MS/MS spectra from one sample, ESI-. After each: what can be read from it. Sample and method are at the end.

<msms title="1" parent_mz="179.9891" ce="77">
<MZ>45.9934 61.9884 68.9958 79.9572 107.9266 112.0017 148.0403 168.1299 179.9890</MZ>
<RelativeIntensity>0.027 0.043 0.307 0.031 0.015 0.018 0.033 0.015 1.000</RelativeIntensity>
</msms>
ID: Tentative composition C3F6NO-. A better scan would help confirm this. RT 0.9 min.
Peak formulas, by exact mass: m/z 68.9958 CF3- loss of C2F3NO; m/z 179.9890 C3F6NO- (precursor)

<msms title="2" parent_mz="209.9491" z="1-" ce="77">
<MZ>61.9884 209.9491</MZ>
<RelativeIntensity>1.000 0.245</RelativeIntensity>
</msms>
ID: Reads as inorganic or metal-containing ion. A better scan would help confirm this. RT 0.9 min.

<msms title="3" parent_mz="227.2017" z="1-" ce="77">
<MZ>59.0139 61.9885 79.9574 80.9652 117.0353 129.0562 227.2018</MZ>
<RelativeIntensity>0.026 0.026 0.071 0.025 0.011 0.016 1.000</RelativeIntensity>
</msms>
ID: Ion formula C14H27O2-; adduct and structure open. RT 0.9 min.

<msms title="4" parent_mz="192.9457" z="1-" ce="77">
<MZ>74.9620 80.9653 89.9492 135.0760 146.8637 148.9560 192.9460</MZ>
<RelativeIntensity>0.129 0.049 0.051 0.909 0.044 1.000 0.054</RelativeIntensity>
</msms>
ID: Reads as inorganic or metal-containing ion. RT 0.9 min.

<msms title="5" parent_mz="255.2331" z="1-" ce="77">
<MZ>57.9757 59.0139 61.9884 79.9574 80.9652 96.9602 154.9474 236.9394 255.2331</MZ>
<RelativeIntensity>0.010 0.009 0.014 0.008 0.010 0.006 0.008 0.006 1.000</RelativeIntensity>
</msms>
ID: Ion formula C16H31O2-; adduct and structure open. RT 1.0 min.

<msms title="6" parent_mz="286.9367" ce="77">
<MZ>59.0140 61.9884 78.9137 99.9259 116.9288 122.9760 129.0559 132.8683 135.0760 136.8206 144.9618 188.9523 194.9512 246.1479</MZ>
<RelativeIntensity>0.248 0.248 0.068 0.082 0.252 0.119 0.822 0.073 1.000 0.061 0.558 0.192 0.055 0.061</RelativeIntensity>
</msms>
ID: Reads as inorganic or metal-containing ion. A better scan would help confirm this. RT 1.0 min.

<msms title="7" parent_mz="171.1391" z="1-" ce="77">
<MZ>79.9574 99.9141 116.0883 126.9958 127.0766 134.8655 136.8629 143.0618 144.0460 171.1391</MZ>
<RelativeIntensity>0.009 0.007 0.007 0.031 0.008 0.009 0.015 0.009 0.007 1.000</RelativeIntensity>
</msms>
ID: C10H19O2-; most likely C10H20O2 as [M-H]-. No structure assigned. RT 1.0 min.

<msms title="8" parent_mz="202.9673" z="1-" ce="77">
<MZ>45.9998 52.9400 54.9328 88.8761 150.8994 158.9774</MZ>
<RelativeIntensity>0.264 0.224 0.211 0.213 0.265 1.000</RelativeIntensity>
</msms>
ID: Reads as inorganic or metal-containing ion. The spectrum may be mixed. RT 0.9 min.

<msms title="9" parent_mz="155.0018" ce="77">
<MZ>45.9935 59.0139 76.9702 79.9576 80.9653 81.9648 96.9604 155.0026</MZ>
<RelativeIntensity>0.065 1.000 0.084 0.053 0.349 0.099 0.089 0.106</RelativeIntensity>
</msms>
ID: Tentative composition C3H7O5S-. This spectrum alone may not be enough to confirm it. RT 0.9 min.
Peak formulas, by exact mass: m/z 59.0139 C2H3O2- loss of CH4O3S; m/z 76.9702 CHO2S- loss of C2H6O3; m/z 80.9653 HO3S- loss of C3H6O2; m/z 96.9604 HO4S- loss of C3H6O; m/z 155.0026 C3H7O5S- (precursor)

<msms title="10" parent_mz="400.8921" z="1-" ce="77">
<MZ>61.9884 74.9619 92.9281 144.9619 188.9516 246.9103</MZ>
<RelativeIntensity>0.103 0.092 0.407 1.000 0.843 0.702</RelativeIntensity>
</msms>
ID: Reads as inorganic or metal-containing ion. RT 1.0 min.

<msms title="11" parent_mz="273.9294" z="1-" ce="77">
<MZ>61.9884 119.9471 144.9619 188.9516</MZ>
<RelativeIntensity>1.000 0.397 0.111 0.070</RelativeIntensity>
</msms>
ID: Reads as inorganic or metal-containing ion. RT 1.0 min.

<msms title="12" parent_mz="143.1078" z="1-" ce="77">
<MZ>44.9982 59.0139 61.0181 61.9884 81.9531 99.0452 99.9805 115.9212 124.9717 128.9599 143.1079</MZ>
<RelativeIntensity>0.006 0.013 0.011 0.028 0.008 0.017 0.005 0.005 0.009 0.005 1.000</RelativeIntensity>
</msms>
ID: Ion formula C8H15O2-; adduct and structure open. RT 1.0 min.

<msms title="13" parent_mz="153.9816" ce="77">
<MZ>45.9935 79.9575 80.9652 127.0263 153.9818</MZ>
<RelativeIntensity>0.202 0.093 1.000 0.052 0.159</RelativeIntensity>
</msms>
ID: [M-H]- of C2H5NO5S, probably 2-nitroethanesulfonic acid, O=[N+]([O-])CCS(=O)(=O)O. Likely class: Organic sulfonic acids and derivatives. RT 1.0 min.
Peak formulas, by exact mass: m/z 80.9652 HO3S- loss of C2H3NO2; m/z 153.9818 C2H4NO5S- (precursor)
Chance of each structure for C2H5NO5S [M-H]-: 2-nitroethanesulfonic acid, O=[N+]([O-])CCS(=O)(=O)O (0.80); none of these (0.20)

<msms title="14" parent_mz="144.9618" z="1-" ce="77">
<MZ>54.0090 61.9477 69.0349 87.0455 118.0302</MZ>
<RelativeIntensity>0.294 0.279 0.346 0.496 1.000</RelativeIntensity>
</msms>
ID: Ion formula C6H3Cl2-; adduct and structure open. May be an in-source fragment. Much of the strong signal is not assigned to this ion. RT 0.9 min.

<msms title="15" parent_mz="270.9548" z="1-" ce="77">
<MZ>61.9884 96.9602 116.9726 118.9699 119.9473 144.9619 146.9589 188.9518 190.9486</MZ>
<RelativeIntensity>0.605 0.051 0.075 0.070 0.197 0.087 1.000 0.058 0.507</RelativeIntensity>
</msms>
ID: Ion formula C9H6Cl2NaO4-; adduct and structure open. This ion alone may not settle the call. Much of the strong signal is not assigned to this ion. RT 0.9 min.

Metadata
Organism or sample type: Mus musculus
Acquired on: Thermo orbitrap exploris 240
Genotype: control (empty vector)
Treatment: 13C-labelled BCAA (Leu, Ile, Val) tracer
Time: 2 h
Material: differentiated brown adipocytes
Sample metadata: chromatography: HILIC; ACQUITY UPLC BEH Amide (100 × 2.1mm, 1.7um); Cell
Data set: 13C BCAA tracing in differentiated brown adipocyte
